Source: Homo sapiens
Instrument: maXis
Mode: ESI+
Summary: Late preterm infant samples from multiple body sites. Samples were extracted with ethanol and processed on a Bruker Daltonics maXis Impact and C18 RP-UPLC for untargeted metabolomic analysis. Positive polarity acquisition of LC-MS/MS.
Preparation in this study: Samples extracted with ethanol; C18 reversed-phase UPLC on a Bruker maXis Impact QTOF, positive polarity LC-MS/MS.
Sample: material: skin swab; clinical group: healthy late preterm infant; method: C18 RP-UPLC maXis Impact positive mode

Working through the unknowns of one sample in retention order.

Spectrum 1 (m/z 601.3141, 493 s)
159.0197 1
177.0285 3 C4H11NaO4P+
179.0681 12 C8H12NaO3+
180.0721 1
197.0808 1
259.0351 14
260.0395 1
315.0979 37
316.1020 5
369.1095 1
371.1263 1
397.1017 2
415.1198 1
427.1863 2 C19H33NaO7P+ (loss of C9H18O3)
443.1830 4 C19H33NaO8P+ (loss of C9H18O2)
445.1957 2
471.1776 10 C20H33NaO9P+ (loss of C8H18O)
472.1800 2
489.1882 1
499.2450 11
500.2475 3
501.2591 4
502.2679 1
527.2414 14 C24H41NaO9P+ (loss of C4H10O)
528.2433 4
545.2509 16 C24H43NaO10P+ (loss of C4H8)
546.2542 5
601.3146 100 C28H51NaO10P+ precursor
Annotation?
Likely formula C28H51O10P ([M+Na]+, ion C28H51NaO10P+). This scan alone may not settle the call.

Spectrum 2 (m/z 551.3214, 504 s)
133.0858 2 C6H13O3+
337.1062 4
338.1066 3
449.2531 13
450.2562 2
451.2693 5
477.2422 8 C24H38NaO8+ (loss of C4H10O)
478.2434 2
495.2592 6 C24H40NaO9+ (loss of C4H8)
496.2686 2
549.3018 9
551.3223 100 C28H48NaO9+ precursor
What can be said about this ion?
Ion formula probably C28H48NaO9+. Another ion of the same compound would help confirm this.

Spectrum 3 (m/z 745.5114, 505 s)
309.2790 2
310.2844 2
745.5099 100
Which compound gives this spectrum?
Likely formula C38H74O12 ([M+Na]+, ion C38H74NaO12+). Another ion of the same compound would help confirm this.

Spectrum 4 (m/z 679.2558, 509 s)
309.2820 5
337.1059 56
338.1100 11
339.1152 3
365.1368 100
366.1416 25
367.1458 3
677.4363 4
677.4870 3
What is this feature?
Formula candidates: C33H43O15+ (84% of fragment height).

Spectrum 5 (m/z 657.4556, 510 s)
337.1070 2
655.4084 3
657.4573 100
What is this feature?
The ion is C34H66NaO10+. Another ion of the same compound would help confirm this.

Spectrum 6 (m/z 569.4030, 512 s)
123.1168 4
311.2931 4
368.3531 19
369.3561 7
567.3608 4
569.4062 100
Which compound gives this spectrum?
The ion is C30H58NaO8+. Another ion of the same compound would help confirm this.

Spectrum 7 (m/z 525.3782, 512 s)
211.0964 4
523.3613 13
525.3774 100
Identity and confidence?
Ion formula probably C28H54NaO7+. This scan alone may not settle the call.

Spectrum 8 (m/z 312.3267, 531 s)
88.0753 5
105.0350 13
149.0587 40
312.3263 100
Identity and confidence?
The ion is C20H42NO+. This scan alone may not settle the call.

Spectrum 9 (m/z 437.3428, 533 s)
135.1176 6 C10H15+
137.1325 5 C10H17+
149.0949 11 C10H13O+
161.1284 3
177.1655 5 C13H21+
189.1636 7 C14H21+
191.1792 6 C14H23+
213.1671 3
233.1909 4 C16H25O+
235.1650 6
247.2133 3
287.2375 14 C20H31O+ (loss of C10H14O)
419.3284 8 C30H43O+ (loss of H2O)
423.3631 5
437.3430 100 C30H45O2+ precursor
Identity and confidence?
The ion is C30H45O2+. Class: Prenol lipids. This scan alone may not settle the call.
Candidates for C30H44O2 [M+H]+, with the chance of each: 5% CC1CCC2(C)CCC3(C)C(=CC(=O)C4C5(C)C=CC(=O)C(C)(C)C5CCC43C)C2C1C (in silico) | 5% CC1(C)CCC2(C)CCC3(C)C(=CC(=O)C4C5(C)C=CC(=O)C(C)(C)C5CCC43C)C2C1 (in silico) | 90% other

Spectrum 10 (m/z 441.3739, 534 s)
95.0869 2 C7H11+
109.1009 3 C8H13+
121.1017 2 C9H13+
123.1175 3 C9H15+
133.1017 2 C10H13+
135.1160 5 C10H15+
137.1294 2
149.0963 4 C10H13O+
149.1304 3
161.1324 2 C12H17+
163.1131 2 C11H15O+
173.1344 2 C13H17+
175.1484 2 C13H19+
177.1641 3 C13H21+
189.1617 2
191.1771 2
205.1919 2
215.1800 2 C16H23+
233.1901 4 C16H25O+
235.1693 4 C15H23O2+
261.2219 1 C18H29O+ (loss of C12H20O)
287.2373 9 C20H31O+ (loss of C10H18O)
288.2403 3
423.3610 3 C30H47O+ (loss of H2O)
438.3424 4
438.5032 11
439.5055 4
441.3736 100 C30H49O2+ precursor
Annotation?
[M+H]+ of C30H48O2; best candidate, uncertain: 11-oxo-alpha-amyrin, CC1CCC2(C)CCC3(C)C(=CC(=O)C4C5(C)CCC(O)C(C)(C)C5CCC43C)C2C1C. Class: Prenol lipids.
Candidates for C30H48O2 [M+H]+, with the chance of each: 70% 11-oxo-alpha-amyrin, CC1CCC2(C)CCC3(C)C(=CC(=O)C4C5(C)CCC(O)C(C)(C)C5CCC43C)C2C1C | 16% 11-oxo-beta-amyrin, CC1(C)CCC2(C)CCC3(C)C(=CC(=O)C4C5(C)CCC(O)C(C)(C)C5CCC43C)C2C1 | 14% other

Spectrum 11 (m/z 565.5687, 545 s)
281.2960 15 C18H37N2+
282.2797 100 C18H36NO+
283.2812 14
299.3047 25 C18H39N2O+
300.3136 10
309.3286 13 C20H41N2+
310.3105 82 C20H40NO+
311.3116 16
312.3162 7
327.3380 15 C20H43N2O+
328.3407 10
565.5640 10 C36H73N2O2+ precursor
What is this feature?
[M+H]+ of C36H72N2O2; probably N-[2-(hexadecanoylamino)ethyl]octadecanamide, CCCCCCCCCCCCCCCCCC(=O)NCCNC(=O)CCCCCCCCCCCCCCC or a near isomer. Class: Fatty Acyls.
Candidates for C36H72N2O2 [M+H]+, with the chance of each: 73% N-[2-(hexadecanoylamino)ethyl]octadecanamide, CCCCCCCCCCCCCCCCCC(=O)NCCNC(=O)CCCCCCCCCCCCCCC | 27% other

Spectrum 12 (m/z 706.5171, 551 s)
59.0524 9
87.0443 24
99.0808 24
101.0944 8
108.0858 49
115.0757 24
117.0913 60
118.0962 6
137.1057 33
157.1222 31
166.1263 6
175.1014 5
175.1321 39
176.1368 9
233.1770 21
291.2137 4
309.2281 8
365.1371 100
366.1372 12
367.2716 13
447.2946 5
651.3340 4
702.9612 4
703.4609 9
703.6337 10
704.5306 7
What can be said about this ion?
Ion formula probably C41H73NO6P+. Another ion of the same compound would help confirm this.

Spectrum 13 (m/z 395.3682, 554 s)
81.0711 16 C6H9+
91.0546 9 C7H7+
95.0863 35 C7H11+
105.0699 27 C8H9+
107.0851 20 C8H11+
109.1017 20 C8H13+
111.1162 9 C8H15+
117.0705 11 C9H9+
119.0843 12 C9H11+
121.1026 11 C9H13+
123.1156 15 C9H15+
131.0847 20 C10H11+
133.1005 40 C10H13+
135.1177 16 C10H15+
143.0835 10
145.1014 100 C11H13+
146.1054 9
147.1166 41 C11H15+
157.1010 27 C12H13+
159.1170 81 C12H15+
160.1211 14
161.1316 30 C12H17+
173.1319 17 C13H17+
175.1469 9 C13H19+
185.1321 13 C14H17+
199.1483 24 C15H19+ (loss of C14H28)
213.1643 12 C16H21+ (loss of C13H26)
395.3669 53 C29H47+ precursor
What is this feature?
Likely formula C29H50O2 ([M+H-2H2O]+, ion C29H47+). Class: Steroids and steroid derivatives.

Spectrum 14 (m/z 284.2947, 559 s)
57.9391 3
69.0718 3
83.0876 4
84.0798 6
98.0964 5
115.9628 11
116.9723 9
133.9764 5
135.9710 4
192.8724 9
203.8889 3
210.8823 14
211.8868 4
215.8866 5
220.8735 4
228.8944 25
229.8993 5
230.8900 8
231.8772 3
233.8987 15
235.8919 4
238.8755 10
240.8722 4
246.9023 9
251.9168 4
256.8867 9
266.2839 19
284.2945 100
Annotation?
The ion is C18H38NO+. Possibly formed in the source.

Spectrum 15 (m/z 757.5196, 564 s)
117.0931 1 C6H13O2+
157.1044 1
175.1330 1 C9H19O3+
186.1246 1 C11H17NNa+
233.1713 1
313.1999 1
331.2088 1
389.2512 1
447.2941 2
505.3378 1
563.3791 1
621.4184 1
679.4597 1
737.5028 1
757.5199 100 C42H75N2NaO6P+ precursor
Which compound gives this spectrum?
Ion formula probably C42H75N2NaO6P+. Another ion of the same compound would help confirm this.

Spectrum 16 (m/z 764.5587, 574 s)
87.0446 22 C4H7O2+
99.0802 32 C6H11O+
101.0961 10 C6H13O+
108.0864 100
115.0757 35 C6H11O2+
117.0903 71 C6H13O2+
118.0939 8
137.0848 5
137.1082 30
157.1226 65 C9H17O2+
166.1276 14
173.1164 5 C9H17O3+
175.1320 64 C9H19O3+
176.1370 5
215.1670 11
233.1744 32 C12H25O4+
251.1885 9
262.2012 5 C13H28NO4+
291.2173 16
309.2296 6
367.2690 16
368.2686 5
425.3075 16
Identity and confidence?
Ion formula probably C44H79NO7P+. This scan alone may not settle the call.

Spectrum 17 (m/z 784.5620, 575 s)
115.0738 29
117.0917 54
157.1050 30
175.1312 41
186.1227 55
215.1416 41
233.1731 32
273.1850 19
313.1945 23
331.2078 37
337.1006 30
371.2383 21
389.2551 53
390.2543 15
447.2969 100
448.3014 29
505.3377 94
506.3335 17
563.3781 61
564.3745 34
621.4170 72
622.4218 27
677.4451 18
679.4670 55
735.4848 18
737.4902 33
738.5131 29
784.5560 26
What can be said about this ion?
Ion formula probably C44H83NO6PS+. This scan alone may not settle the call.

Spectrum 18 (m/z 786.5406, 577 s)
117.0917 2 C6H13O2+
157.1049 1
175.1321 1 C9H19O3+
186.1225 1
233.1732 1 C12H25O4+
389.2513 1
390.2568 1
447.2938 2
448.2962 1
505.3357 1
563.3813 2
564.3742 1 C30H56NNaO5P+
621.4155 1
679.4660 1
680.4703 1
737.5146 1
738.5011 1
784.5194 1
786.5403 100 C44H78NNaO7P+ precursor
What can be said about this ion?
Ion formula probably C44H78NNaO7P+. Another ion of the same compound would help confirm this.

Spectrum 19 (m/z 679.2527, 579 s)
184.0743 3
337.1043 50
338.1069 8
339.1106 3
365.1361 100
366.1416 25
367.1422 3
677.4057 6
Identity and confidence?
Formula candidates: C40H39O10+ (93% of fragment height).
